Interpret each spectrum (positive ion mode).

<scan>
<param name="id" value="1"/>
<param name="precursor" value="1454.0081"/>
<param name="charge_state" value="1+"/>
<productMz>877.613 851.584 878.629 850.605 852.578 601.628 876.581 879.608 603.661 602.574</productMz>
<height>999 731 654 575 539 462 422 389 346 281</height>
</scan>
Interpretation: Best ion formula, uncertain: C81H147O17P2+. Another ion of the same compound would help confirm this. Some main peaks are unassigned, so the spectrum may be mixed. Observed at 3965 s.

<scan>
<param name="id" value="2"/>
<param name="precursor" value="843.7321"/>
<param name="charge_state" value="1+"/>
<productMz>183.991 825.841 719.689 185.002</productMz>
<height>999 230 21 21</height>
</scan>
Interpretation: A weak lead: SM 44:1;O2, C49H99N2O6P, [M+H]+. This scan alone may not settle the call. Estimated probability 0.68. Observed at 3970 s.
Peaks: 183.991 C7H5O4P+•

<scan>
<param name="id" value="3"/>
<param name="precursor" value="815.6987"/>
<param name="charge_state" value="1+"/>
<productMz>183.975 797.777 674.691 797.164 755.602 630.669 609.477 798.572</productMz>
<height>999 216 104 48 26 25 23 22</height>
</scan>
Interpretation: Best ion formula, uncertain: C47H96N2O6P+. This scan alone may not settle the call. Observed at 3973 s.

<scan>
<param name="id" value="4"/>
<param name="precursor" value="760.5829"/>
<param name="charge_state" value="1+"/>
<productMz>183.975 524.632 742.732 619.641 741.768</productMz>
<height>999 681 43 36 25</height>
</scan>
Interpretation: Best ion formula, uncertain: C42H83NO8P+. This scan alone may not settle the call. Observed at 3981 s.

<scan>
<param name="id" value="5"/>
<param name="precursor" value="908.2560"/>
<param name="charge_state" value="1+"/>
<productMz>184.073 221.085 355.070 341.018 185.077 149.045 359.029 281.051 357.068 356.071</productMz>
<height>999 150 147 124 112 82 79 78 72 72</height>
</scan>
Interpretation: Reads as siloxane background ion. Estimated probability 0.95. Observed at 3988 s.

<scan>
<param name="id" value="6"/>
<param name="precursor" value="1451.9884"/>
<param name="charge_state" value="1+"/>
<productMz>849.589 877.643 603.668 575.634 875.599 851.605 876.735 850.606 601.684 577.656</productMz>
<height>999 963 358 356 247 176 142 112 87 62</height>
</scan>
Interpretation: Best ion formula, uncertain: C79H146NaO17P2+. This scan alone may not settle the call. Some main peaks are unassigned, so the spectrum may be mixed. Observed at 3994 s.

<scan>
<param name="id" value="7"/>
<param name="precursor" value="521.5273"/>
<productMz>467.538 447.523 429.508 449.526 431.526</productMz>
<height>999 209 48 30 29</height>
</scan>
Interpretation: Reads as inorganic or metal-containing ion. This scan alone may not settle the call. Estimated probability 0.78. Observed at 4001 s.

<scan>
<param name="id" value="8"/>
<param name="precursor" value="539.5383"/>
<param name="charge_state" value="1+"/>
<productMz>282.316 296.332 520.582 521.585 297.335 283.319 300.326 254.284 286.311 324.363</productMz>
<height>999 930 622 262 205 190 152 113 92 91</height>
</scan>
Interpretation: Composition C35H71O3+; not identified further. This scan alone may not settle the call. Observed at 4004 s.

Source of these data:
Source: Homo sapiens
Instrument: LTQ Orbitrap Velos
Method: lipidomics, positive mode
Time: 12 hours
Material: Calu-3 2B4 cells
Treatment: mock infection
Dataset: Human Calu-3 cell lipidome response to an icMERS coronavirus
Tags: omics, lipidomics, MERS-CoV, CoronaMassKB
